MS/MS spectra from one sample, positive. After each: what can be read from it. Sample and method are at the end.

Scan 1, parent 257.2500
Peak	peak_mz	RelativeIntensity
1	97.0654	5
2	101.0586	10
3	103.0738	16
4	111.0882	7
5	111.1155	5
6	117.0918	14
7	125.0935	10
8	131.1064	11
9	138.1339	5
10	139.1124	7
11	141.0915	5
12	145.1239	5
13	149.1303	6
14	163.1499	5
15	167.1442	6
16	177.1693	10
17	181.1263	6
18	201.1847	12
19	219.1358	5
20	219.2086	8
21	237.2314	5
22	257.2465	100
Tentative composition C16H33O2+. Retention time: 1.3 min.

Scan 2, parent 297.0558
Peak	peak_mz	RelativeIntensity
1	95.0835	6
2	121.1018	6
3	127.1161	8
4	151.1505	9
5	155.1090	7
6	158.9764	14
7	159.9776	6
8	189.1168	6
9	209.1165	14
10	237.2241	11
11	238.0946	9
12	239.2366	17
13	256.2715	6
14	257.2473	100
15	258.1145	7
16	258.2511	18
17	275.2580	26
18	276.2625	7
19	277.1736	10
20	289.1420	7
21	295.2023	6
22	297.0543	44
Tentative composition C14H15Cl2N2O+. A better scan would help confirm this. Some main peaks are unassigned, so the spectrum may be mixed. Retention time: 3.7 min.

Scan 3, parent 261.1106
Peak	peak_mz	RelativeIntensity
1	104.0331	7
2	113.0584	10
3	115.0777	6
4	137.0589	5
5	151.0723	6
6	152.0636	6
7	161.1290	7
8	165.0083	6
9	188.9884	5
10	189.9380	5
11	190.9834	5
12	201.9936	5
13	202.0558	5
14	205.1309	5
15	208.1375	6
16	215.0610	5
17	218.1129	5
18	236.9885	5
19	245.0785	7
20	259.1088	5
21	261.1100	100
Tentative composition C13H18NaO4+. This ion alone may not settle the call. Retention time: 3.8 min.

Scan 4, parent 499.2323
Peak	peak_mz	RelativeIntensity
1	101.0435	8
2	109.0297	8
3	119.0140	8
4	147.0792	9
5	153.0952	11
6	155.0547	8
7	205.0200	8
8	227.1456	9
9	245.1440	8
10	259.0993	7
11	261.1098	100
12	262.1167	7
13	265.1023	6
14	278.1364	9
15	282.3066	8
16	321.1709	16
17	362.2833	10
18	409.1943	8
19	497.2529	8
Tentative composition C26H36NaO8+. A better scan would help confirm this. Confidence 0.71. Retention time: 3.9 min.
Annotated peaks: 109.0297 C6H5O2+ | 147.0792 C10H11O+ | 155.0547 C4H11O6+ | 321.1709 C18H25O5+

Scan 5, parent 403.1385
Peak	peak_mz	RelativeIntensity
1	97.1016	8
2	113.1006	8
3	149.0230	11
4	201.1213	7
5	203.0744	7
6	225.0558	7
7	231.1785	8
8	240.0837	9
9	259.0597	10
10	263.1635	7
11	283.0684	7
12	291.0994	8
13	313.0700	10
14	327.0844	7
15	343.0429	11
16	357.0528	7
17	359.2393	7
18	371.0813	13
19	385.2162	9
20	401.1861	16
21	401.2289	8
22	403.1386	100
Tentative composition C21H23O8+. A better scan would help confirm this. Retention time: 4.3 min.

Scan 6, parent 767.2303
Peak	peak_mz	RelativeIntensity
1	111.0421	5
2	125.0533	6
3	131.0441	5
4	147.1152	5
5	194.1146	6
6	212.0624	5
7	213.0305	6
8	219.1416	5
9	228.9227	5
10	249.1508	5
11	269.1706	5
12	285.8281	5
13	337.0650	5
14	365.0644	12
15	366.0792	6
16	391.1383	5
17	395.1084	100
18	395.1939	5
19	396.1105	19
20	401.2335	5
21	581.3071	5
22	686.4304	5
Tentative composition C40H40NaO14+. A better scan would help confirm this. Confidence 0.59. Retention time: 4.4 min.
Annotated peaks: 131.0441 C7H8NaO+

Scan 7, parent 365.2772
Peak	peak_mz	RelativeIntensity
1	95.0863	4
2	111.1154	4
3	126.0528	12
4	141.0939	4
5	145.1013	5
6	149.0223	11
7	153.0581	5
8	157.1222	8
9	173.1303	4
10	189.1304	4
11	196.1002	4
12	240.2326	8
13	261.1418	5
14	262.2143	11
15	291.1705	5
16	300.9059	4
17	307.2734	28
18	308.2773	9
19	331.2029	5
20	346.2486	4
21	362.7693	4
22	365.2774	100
Tentatively Lauramidopropyl betaine, CCCCCCCCCCCC(=O)NCCC[N+](C)(C)CC(=O)[O-] or a related isomer (C19H38N2O3, [M+Na]+). Confidence 0.61. Retention time: 4.5 min.
Chance of each structure for C19H38N2O3 [M+Na]+: Lauramidopropyl betaine, CCCCCCCCCCCC(=O)NCCC[N+](C)(C)CC(=O)[O-] 0.61 | something else 0.39
Annotated peaks: 95.0863 C7H11+ | 111.1154 C8H15+ | 145.1013 C11H13+ | 157.1222 C9H17O2+ | 240.2326 C15H30NO+ | 365.2774 precursor

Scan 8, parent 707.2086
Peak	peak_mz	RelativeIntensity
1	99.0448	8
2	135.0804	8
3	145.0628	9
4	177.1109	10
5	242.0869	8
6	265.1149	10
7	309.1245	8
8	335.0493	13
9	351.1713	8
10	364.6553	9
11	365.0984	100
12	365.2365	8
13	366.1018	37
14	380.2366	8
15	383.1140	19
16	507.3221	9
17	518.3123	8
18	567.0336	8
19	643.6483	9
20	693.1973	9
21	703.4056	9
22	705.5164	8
[2M+Na]+ of C19H18O6; best candidate, uncertain: Scutellarein tetramethyl ether, COc1ccc(-c2cc(=O)c3c(OC)c(OC)c(OC)cc3o2)cc1. This ion alone may not settle the call. Confidence 0.55. Retention time: 4.6 min.
Annotated peaks: 99.0448 C5H7O2+ | 135.0804 C9H11O+ | 177.1109 C8H17O4+ | 693.1973 C37H34NaO12+ (CH2 lost)

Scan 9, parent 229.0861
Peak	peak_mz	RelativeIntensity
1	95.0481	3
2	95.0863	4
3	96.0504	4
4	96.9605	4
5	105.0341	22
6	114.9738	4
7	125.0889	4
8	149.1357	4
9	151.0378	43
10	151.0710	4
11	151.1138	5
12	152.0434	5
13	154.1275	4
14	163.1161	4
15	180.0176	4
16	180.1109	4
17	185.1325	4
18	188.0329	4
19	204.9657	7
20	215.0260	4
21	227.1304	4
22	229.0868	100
Likely formula C14H12O3 ([M+H]+, ion C14H13O3+). Confidence 0.75. Retention time: 5.3 min.
Chance of each structure for C14H12O3 [M+H]+: oxybenzone, COc1ccc(C(=O)c2ccccc2)c(O)c1 0.25 | Salicylic acid p-tolyl ester, Cc1ccc(OC(=O)c2ccccc2O)cc1 0.12 | (2,6-dihydroxy-4-methylphenyl)-phenylmethanone, Cc1cc(O)c(C(=O)c2ccccc2)c(O)c1 0.04 | something else 0.59
Annotated peaks: 95.0481 C6H7O+ | 105.0341 C7H5O+ | 151.0378 C8H7O3+ (C6H6 lost) | 229.0868 precursor

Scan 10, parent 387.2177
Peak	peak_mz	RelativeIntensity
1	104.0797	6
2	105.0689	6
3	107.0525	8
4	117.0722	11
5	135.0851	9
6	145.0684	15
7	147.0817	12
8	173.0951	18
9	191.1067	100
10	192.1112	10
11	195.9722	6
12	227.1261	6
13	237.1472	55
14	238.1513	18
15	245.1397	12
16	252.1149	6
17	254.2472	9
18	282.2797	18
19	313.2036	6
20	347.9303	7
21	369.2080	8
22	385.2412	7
[M+H]+ of C23H30O5; best candidate, uncertain: CCOCC(O)COc1ccc(C(C)(C)c2ccc(OCC3CO3)cc2)cc1. Confidence 0.68. Retention time: 5.4 min.
Chance of each structure for C23H30O5 [M+H]+: CCOCC(O)COc1ccc(C(C)(C)c2ccc(OCC3CO3)cc2)cc1 0.68 | something else 0.32
Annotated peaks: 105.0689 C8H9+ | 173.0951 C12H13O+ | 191.1067 C12H15O2+ | 227.1261 C12H19O4+ | 237.1472 C14H21O3+ | 245.1397 C12H21O5+ | 369.2080 C23H29O4+ (H2O lost)

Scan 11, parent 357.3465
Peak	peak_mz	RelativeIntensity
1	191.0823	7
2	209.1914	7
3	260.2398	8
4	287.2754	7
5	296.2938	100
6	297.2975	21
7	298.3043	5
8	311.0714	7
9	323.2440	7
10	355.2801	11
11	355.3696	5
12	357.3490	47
Likely formula C21H44N2O2 ([M+H]+, ion C21H45N2O2+). A better scan would help confirm this. Confidence 0.88. Retention time: 5.7 min.
Chance of each structure for C21H44N2O2 [M+H]+: 3-(hexadecanoylamino)-N,N-dimethylpropan-1-amine oxide, CCCCCCCCCCCCCCCC(=O)NCCC[N+](C)(C)[O-] 0.39 | N-[3-(2-hydroxyethylamino)propyl]hexadecanamide, CCCCCCCCCCCCCCCC(=O)NCCCNCCO 0.03 | N-[2-(2-hydroxyethylamino)ethyl]heptadecanamide, CCCCCCCCCCCCCCCCC(=O)NCCNCCO 0.03 | something else 0.55
Annotated peaks: 296.2938 C19H38NO+ (C2H7NO lost) | 357.3490 precursor

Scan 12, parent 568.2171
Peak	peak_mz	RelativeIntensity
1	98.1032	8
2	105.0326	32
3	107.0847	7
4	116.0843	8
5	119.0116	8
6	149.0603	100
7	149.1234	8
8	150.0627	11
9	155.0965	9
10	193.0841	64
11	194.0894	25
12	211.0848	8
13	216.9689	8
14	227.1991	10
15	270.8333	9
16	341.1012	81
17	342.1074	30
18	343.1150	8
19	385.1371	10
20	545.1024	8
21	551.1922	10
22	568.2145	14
Likely formula C30H30O10 ([M+NH4]+, ion C30H34NO10+). A better scan would help confirm this. Confidence 0.83. Retention time: 6.0 min.
Chance of each structure for C30H30O10 [M+NH4]+: O=C(OCCOCCOC(=O)c1ccccc1C(=O)OCCOCCOC(=O)c1ccccc1)c1ccccc1 (in silico) 0.12 | O=C(OCCOCCOC(=O)c1ccc(C(=O)OCCOCCOC(=O)c2ccccc2)cc1)c1ccccc1 (in silico) 0.04 | something else 0.84
Annotated peaks: 105.0326 C7H5O+ | 107.0847 C8H11+ | 149.0603 C9H9O2+ | 193.0841 C11H13O3+ | 341.1012 C19H17O6+ | 343.1150 C19H19O6+ | 385.1371 C25H21O4+ | 551.1922 C30H31O10+ (NH3 lost) | 568.2145 precursor

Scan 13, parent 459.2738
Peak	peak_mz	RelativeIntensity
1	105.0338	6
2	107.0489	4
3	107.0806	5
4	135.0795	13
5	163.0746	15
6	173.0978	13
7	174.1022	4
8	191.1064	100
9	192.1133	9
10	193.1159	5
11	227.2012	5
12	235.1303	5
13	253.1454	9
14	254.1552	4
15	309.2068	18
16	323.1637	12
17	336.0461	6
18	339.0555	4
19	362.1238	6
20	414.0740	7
Tentative composition C27H39O6+. A better scan would help confirm this. Confidence 0.65. Retention time: 6.1 min.
Chance of each structure for C27H38O6 [M+H]+: CCCCOCCOCC(O)COc1ccc(C(C)(C)c2ccc(OCC3CO3)cc2)cc1 0.35 | something else 0.65
Annotated peaks: 105.0338 C7H5O+ | 107.0489 C7H7O+ | 135.0795 C9H11O+ | 163.0746 C10H11O2+ | 191.1064 C12H15O2+ | 227.2012 C14H27O2+ | 235.1303 C14H19O3+ | 309.2068 C18H29O4+

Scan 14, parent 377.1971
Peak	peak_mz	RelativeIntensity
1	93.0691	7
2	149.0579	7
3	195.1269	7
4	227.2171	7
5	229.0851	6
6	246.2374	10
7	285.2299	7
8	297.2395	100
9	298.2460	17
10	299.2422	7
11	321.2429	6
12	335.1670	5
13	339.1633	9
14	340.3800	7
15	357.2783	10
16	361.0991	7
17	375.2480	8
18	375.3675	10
Likely formula C16H34O6S ([M+Na]+, ion C16H34NaO6S+). Confidence 0.76. Retention time: 6.2 min.
Chance of each structure for C16H34O6S [M+Na]+: 2-(2-dodecoxyethoxy)ethyl hydrogen sulfate, CCCCCCCCCCCCOCCOCCOS(=O)(=O)O 0.46 | something else 0.54
Annotated peaks: 93.0691 C7H9+ | 229.0851 C9H18NaO3S+ | 297.2395 C16H34NaO3+ (SO3 lost)

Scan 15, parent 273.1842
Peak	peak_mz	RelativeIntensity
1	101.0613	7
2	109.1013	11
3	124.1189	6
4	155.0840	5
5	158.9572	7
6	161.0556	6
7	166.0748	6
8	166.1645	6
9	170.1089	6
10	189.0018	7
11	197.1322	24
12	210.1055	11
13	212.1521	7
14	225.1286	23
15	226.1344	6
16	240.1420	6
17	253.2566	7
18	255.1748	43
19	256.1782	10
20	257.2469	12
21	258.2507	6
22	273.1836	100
[M+H]+ of C18H24O2; best candidate, uncertain: Galaxolidone, CC1COC(=O)c2cc3c(cc21)C(C)(C)C(C)C3(C)C. Confidence 0.56. Retention time: 6.2 min.
Chance of each structure for C18H24O2 [M+H]+: Galaxolidone, CC1COC(=O)c2cc3c(cc21)C(C)(C)C(C)C3(C)C 0.56 | something else 0.44
Annotated peaks: 109.1013 C8H13+ | 155.0840 C12H11+ | 197.1322 C15H17+ (C3H8O2 lost) | 225.1286 C16H17O+ (C2H8O lost) | 255.1748 C18H23O+ (H2O lost) | 273.1836 precursor

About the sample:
Sample origin: Homo sapiens
MS platform: maXis
Sample metadata: material: skin swab
Dataset: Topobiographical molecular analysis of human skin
